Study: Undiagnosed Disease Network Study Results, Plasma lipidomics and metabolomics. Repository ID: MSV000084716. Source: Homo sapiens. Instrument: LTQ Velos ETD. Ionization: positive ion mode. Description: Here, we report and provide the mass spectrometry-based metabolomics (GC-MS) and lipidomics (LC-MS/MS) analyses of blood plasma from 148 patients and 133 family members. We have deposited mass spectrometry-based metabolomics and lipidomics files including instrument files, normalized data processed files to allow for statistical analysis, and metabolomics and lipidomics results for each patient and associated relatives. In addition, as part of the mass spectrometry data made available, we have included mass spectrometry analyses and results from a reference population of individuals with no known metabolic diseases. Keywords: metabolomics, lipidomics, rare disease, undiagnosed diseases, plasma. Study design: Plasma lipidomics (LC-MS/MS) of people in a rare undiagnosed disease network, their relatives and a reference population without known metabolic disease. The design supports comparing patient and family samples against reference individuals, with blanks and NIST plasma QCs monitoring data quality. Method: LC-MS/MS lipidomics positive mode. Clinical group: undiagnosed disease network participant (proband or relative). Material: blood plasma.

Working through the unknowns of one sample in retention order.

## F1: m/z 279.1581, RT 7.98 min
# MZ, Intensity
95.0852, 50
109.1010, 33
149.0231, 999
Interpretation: [M+H]+ of C16H22O4; a weak lead is Dibutyl phthalate, CCCCOC(=O)c1ccccc1C(=O)OCCCC or something close to it. Estimated probability 0.52.
Fragment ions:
  149.0231: C8H5O3+ (loss of C8H18O)
  95.0852: C7H11+ (loss of C9H12O4)
Ranked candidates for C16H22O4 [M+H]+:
  Dibutyl phthalate, CCCCOC(=O)c1ccccc1C(=O)OCCCC: 0.52
  Diisobutyl phthalate, CC(C)COC(=O)c1ccccc1C(=O)OCC(C)C: 0.07
  MEHP, CCCCC(CC)COC(=O)c1ccccc1C(=O)O: 0.05
  not listed: 0.36

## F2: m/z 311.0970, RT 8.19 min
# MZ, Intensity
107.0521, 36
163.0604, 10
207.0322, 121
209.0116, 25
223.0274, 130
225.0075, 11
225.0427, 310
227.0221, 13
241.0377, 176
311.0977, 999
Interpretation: Likely siloxane background ion. Estimated probability 0.95.

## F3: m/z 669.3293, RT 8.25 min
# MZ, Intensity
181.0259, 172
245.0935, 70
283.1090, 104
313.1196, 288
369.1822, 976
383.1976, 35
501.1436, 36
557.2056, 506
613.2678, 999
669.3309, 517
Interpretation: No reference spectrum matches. Tentative formulas, best first: C34H55O9P2+ (100% of fragment height). Losses from the precursor: C4H8 to 613.2678.

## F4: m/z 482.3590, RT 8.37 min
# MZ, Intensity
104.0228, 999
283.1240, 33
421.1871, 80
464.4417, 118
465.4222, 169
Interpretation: Ion formula C24H53NO6P+; adduct and structure open. A better scan would help confirm this.

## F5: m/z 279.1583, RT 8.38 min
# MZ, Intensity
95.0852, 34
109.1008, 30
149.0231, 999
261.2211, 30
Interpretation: Ion C16H23O4+, likely [M+H]+ of C16H22O4; structure open. Likely class: Benzene and substituted derivatives. A better scan would help confirm this. Estimated probability 0.91.
Fragment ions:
  149.0231: C8H5O3+ (loss of C8H18O)
Ranked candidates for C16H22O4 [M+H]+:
  Dibutyl phthalate, CCCCOC(=O)c1ccccc1C(=O)OCCCC: 0.30
  Diisobutyl phthalate, CC(C)COC(=O)c1ccccc1C(=O)OCC(C)C: 0.10
  MEHP, CCCCC(CC)COC(=O)c1ccccc1C(=O)O: 0.07
  Octyl hydrogen phthalate, CCCCCCCCOC(=O)c1ccccc1C(=O)O: 0.05
  not listed: 0.48

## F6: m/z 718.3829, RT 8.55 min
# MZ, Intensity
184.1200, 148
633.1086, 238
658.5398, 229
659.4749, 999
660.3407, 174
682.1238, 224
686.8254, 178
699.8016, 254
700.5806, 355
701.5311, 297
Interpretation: Ion formula probably C35H62NO10P2+. This ion alone may not settle the call. Much of the strong signal is not assigned to this ion.

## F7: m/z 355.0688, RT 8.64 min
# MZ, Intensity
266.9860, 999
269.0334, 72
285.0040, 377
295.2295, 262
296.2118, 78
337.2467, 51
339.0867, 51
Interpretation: Likely siloxane background ion. A better scan would help confirm this. Estimated probability 0.93.

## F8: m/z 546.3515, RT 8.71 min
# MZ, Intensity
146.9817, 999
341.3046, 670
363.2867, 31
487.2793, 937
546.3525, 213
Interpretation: Likely the lipid LPC 18:0 (C26H54NO7P, [M+Na]+). Estimated probability 0.74.
Fragment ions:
  546.3525: C26H54NNaO7P+ (precursor)
  487.2793: C23H45NaO7P+ (loss of C3H9N)
  341.3046: C21H41O3+
  146.9817: C2H5NaO4P+

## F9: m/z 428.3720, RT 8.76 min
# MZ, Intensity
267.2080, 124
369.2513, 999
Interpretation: Ion formula probably C25H50NO4+. Much of the strong signal is not assigned to this ion.

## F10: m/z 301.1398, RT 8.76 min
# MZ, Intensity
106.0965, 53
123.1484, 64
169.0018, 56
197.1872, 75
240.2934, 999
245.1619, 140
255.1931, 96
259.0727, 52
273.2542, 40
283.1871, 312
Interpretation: Ion formula C16H22NaO4+; adduct and structure open. A better scan would help confirm this.

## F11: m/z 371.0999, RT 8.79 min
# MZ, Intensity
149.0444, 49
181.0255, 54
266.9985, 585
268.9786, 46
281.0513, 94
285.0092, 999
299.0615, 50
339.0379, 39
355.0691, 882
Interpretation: Likely siloxane background ion. A better scan would help confirm this. Estimated probability 0.93.

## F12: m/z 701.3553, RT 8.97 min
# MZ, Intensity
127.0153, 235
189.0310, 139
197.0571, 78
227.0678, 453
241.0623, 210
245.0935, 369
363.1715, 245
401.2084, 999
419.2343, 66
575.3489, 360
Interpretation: Ion formula probably C35H59O10P2+. Estimated probability 0.56.
Fragment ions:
  575.3489: C33H52O6P+ (loss of C2H7O4P)
  419.2343: C24H36O4P+
  401.2084: C20H34O6P+
  363.1715: C20H28O4P+
  245.0935: C11H18O4P+
  241.0623: C11H14O4P+
  227.0678: C7H16O6P+
  197.0571: C6H14O5P+
  189.0310: C7H10O4P+
  127.0153: C2H8O4P+

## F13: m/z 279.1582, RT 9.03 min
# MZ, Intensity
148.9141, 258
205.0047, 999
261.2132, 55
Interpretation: Ion formula probably C16H23O4+. Much of the strong signal is not assigned to this ion.

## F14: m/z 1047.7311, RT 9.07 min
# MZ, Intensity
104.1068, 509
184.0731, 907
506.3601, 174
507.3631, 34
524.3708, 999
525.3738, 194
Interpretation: Ion formula C52H109N2O14P2+; adduct and structure open. Likely class: Glycerophospholipids. Estimated probability 0.99.
Fragment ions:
  184.0731: C5H15NO4P+
  104.1068: C5H14NO+

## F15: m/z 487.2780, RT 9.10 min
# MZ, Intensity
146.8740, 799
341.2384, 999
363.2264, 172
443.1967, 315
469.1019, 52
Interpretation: Ion formula probably C23H45NaO7P+. A better scan would help confirm this.

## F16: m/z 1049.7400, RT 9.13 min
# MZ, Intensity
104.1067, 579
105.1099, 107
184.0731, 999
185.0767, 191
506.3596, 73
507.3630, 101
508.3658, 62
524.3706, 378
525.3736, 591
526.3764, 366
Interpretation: Ion formula probably C52H109N2O14P2+. What was isolated is the M+2 isotope of that ion. Estimated probability 0.89.

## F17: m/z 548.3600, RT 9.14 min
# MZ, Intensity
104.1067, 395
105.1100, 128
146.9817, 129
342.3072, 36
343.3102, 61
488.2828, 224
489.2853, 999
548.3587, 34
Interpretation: Ion formula probably C26H54NNaO7P+. What was isolated is the M+2 isotope of that ion.

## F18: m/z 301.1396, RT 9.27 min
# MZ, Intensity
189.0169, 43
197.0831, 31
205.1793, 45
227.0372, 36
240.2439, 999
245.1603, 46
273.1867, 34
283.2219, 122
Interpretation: Ion formula C16H22NaO4+; adduct and structure open. This ion alone may not settle the call.

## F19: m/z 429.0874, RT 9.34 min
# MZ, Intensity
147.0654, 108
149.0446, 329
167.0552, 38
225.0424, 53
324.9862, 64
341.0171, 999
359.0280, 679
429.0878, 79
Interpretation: Likely siloxane background ion. Estimated probability 0.95.

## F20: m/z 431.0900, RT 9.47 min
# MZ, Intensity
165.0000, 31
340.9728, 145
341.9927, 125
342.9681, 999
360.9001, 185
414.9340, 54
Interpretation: Likely inorganic or metal-containing ion. A better scan would help confirm this. Estimated probability 0.76.

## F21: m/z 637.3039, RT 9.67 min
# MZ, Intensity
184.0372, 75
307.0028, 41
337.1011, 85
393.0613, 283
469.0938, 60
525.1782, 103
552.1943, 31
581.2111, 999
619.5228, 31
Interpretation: Ion formula probably C33H51O8P2+. A better scan would help confirm this.

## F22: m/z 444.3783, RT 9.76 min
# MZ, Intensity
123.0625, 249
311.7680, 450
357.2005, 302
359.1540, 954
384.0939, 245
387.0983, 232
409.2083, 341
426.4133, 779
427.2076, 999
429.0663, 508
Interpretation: Likely siloxane background ion. A better scan would help confirm this. Estimated probability 0.93.

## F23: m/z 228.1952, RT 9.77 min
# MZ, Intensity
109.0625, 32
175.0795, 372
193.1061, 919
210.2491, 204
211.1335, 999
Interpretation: Ion formula probably C13H26NO2+. A better scan would help confirm this. Much of the strong signal is not assigned to this ion.

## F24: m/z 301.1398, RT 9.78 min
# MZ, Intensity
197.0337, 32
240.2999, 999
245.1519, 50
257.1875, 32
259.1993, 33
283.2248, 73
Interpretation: Ion formula C16H22NaO4+; adduct and structure open. This ion alone may not settle the call.

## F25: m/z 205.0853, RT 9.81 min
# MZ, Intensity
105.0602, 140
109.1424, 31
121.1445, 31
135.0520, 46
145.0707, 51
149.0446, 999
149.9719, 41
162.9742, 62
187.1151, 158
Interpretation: Ion formula probably C12H13O3+. A better scan would help confirm this. Much of the strong signal is not assigned to this ion.

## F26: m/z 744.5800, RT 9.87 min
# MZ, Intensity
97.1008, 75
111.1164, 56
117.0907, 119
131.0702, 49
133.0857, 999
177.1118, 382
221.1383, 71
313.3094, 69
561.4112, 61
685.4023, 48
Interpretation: [M+NH4]+ of C38H78O12; a weak lead is CCCCCCCCCCCCCCCCOCCOCCOCCOCCOCCOCCOCCOCCOCCOCCOCCO or something close to it. Estimated probability 0.62.
Fragment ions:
  313.3094: C20H41O2+
  221.1383: C10H21O5+
  177.1118: C8H17O4+
  133.0857: C6H13O3+
  131.0702: C6H11O3+
  117.0907: C6H13O2+
  111.1164: C8H15+
  97.1008: C7H13+
Ranked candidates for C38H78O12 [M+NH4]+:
  CCCCCCCCCCCCCCCCOCCOCCOCCOCCOCCOCCOCCOCCOCCOCCOCCO: 0.62
  not listed: 0.38

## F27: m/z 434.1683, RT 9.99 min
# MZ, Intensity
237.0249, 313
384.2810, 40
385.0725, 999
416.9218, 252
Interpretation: Ion formula probably C22H26F2N3O2S+. A better scan would help confirm this. Much of the strong signal is not assigned to this ion.

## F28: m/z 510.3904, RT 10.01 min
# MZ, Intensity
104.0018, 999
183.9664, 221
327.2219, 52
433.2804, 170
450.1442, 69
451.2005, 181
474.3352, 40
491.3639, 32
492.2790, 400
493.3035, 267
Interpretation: Ion formula probably C26H57NO6P+.

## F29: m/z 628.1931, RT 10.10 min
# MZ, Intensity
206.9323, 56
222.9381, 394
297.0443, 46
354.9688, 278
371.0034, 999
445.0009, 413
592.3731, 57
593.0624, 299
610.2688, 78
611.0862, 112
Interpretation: Likely siloxane background ion. A better scan would help confirm this. Estimated probability 0.93.

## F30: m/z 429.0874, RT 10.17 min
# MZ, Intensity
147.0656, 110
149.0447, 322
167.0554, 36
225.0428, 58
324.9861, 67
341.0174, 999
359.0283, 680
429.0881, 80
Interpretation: Likely siloxane background ion. Estimated probability 0.95.
